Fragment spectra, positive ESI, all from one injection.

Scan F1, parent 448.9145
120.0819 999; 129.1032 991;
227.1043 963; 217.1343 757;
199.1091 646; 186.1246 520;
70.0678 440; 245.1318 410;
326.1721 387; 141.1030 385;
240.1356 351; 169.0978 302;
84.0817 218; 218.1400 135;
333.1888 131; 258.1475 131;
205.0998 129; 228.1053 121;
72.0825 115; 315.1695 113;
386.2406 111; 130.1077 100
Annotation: Low-mass fragments fit 120.0819 C8H10N+, 84.0817 C5H10N+, 72.0825 C4H10N+. Commonly read as 120.0819 (phenylalanine immonium), 84.0817 (lysine or pipecolate immonium), though other structures fit. Eluted at 239 s.

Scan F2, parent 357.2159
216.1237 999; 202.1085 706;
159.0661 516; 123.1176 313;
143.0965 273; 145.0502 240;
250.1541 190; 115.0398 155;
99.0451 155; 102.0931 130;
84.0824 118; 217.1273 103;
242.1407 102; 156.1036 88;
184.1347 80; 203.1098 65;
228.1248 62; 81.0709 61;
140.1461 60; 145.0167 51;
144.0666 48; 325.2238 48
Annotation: Likely magnesium adduct ion: MgC17H34N2O2Cl+. Eluted at 240 s.

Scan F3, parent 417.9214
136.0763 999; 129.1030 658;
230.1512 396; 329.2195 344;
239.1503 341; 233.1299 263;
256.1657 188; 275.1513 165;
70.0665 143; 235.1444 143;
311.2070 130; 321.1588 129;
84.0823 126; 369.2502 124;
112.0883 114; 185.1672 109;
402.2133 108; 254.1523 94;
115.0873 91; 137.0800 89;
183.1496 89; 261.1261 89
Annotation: Low-mass fragments fit 115.0873 C5H11N2O+, 84.0823 C5H10N+, 70.0665 C4H8N+. Eluted at 243 s.

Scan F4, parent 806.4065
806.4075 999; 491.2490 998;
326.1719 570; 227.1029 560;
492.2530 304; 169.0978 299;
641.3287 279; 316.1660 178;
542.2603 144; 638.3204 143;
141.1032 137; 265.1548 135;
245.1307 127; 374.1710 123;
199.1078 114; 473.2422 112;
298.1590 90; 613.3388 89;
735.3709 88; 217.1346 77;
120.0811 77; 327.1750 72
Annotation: Assigned ions: 245.1307 C14H17N2O2+, 217.1346 C13H17N2O+, 169.0978 C8H13N2O2+, 141.1032 C7H13N2O+. [M+H]+ of C41H55N7O10; probably CC(N)C(=O)N1CCCC1C(=O)NC(Cc1ccccc1)C(=O)N1CCCC1C(=O)NC(CCC(=O)O)C(=O)NC(C(=O)NC(Cc1ccccc1)C(=O)O)C(C)C or a near isomer. Likely class: Carboxylic acids and derivatives. Eluted at 271 s.
Possible structures for C41H55N7O10 [M+H]+ (probability): CC(N)C(=O)N1CCCC1C(=O)NC(Cc1ccccc1)C(=O)N1CCCC1C(=O)NC(CCC(=O)O)C(=O)NC(C(=O)NC(Cc1ccccc1)C(=O)O)C(C)C 0.74; other 0.26

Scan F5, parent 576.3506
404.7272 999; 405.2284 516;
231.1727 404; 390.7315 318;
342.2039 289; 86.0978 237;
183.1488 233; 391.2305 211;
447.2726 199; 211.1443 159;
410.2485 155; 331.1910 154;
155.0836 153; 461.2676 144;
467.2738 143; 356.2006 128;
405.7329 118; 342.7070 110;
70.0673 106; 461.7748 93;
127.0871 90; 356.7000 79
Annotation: Best ion formula, uncertain: C28H46N7O6+. This spectrum alone may not be enough to confirm it. Eluted at 274 s.

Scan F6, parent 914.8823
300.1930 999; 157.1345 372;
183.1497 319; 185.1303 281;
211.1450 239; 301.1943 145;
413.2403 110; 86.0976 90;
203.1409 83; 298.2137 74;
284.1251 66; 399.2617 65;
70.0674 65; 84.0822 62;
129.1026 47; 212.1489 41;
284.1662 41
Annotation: Low-mass fragments fit 86.0976 C5H12N+, 84.0822 C5H10N+. Eluted at 282 s.

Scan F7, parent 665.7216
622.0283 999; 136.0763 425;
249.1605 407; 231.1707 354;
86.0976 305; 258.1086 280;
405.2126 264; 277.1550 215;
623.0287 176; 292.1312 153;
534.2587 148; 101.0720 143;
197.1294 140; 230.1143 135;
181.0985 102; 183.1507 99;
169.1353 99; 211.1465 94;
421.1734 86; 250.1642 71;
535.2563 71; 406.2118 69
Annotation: Low-mass fragments fit 101.0720 C4H9N2O+, 86.0976 C5H12N+. Commonly read as 86.0976 (leucine or isoleucine immonium), though other structures fit. Eluted at 298 s.

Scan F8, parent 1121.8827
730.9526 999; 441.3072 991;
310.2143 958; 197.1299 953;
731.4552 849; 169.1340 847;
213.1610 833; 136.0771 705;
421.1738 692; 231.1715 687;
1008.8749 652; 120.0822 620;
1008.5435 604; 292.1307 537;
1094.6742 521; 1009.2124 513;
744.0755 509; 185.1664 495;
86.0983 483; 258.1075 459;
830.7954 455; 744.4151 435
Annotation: Low-mass fragments fit 120.0822 C8H10N+, 86.0983 C5H12N+. Commonly read as 120.0822 (phenylalanine immonium), 86.0983 (leucine or isoleucine immonium), though other structures fit. Eluted at 316 s.

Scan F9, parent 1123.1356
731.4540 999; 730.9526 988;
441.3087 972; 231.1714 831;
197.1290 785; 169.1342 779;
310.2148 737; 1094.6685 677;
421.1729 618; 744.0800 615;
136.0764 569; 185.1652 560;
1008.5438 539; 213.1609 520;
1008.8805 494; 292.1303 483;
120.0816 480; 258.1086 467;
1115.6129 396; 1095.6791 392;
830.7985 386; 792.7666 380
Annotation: Low-mass fragments fit 120.0816 C8H10N+. Commonly read as 120.0816 (phenylalanine immonium), though other structures fit. Eluted at 319 s.

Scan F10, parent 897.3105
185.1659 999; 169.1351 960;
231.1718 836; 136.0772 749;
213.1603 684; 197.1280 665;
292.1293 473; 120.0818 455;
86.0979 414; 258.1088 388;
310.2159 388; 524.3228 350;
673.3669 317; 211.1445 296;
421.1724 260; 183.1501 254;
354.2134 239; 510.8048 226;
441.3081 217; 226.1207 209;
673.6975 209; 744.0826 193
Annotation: Low-mass fragments fit 120.0818 C8H10N+, 86.0979 C5H12N+. Commonly read as 120.0818 (phenylalanine immonium), 86.0979 (leucine or isoleucine immonium), though other structures fit. Eluted at 320 s.

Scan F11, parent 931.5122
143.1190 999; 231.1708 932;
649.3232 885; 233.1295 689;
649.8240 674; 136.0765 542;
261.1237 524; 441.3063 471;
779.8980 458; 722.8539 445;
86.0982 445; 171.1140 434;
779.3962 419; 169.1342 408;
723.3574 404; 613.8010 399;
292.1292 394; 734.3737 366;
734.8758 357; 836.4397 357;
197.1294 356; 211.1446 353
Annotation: Low-mass fragments fit 86.0982 C5H12N+. Commonly read as 86.0982 (leucine or isoleucine immonium), though other structures fit. Eluted at 321 s.

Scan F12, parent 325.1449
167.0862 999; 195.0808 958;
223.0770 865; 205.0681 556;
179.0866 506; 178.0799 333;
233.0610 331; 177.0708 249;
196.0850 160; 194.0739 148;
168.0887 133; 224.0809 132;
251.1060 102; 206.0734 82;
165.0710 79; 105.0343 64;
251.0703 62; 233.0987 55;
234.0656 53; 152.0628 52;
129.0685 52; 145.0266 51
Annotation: Main product ions: 223.0770 C15H11O2+, 195.0808 C14H11O+, 179.0866 C14H11+, 167.0862 C13H11+. Likely formula C20H20O4 ([M+H]+, ion C20H21O4+). Eluted at 426 s.
Possible structures for C20H20O4 [M+H]+ (probability): diethyl (E)-2,3-diphenylbut-2-enedioate, CCOC(=O)C(=C(C(=O)OCC)c1ccccc1)c1ccccc1 0.34; other 0.66

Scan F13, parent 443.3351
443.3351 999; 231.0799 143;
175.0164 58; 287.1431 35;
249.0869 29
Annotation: The ion is C23H48NaO6+. Another ion of the same compound would help confirm this. Eluted at 491 s.

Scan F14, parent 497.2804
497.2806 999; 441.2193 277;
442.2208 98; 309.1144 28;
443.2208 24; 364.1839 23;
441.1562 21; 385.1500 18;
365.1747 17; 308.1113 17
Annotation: Best ion formula, uncertain: C32H37N2O3+. A better scan would help confirm this. Eluted at 496 s.

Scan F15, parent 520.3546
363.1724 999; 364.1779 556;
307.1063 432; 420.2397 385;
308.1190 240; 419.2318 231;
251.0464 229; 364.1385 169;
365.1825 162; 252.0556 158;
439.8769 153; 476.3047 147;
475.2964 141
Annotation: Peaks explained: 475.2964 C28H44O4P+, 363.1724 C20H28O4P+, 251.0464 C12H12O4P+. Tentatively bis(2,4-ditert-butylphenyl) ethyl phosphate, CCOP(=O)(Oc1ccc(C(C)(C)C)cc1C(C)(C)C)Oc1ccc(C(C)(C)C)cc1C(C)(C)C (C30H47O4P, [M+NH4]+). Eluted at 497 s.

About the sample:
Source given for the study: food metagenome
Acquired on: maXis
Extract: ethanol-water (9:1)
Food category: beverage_nonalcoholic
Method: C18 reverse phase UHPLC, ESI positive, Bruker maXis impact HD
Setting: liquid
Material: beverage
Data set: GFOP - Food - Beverage - Data set 1
Tags: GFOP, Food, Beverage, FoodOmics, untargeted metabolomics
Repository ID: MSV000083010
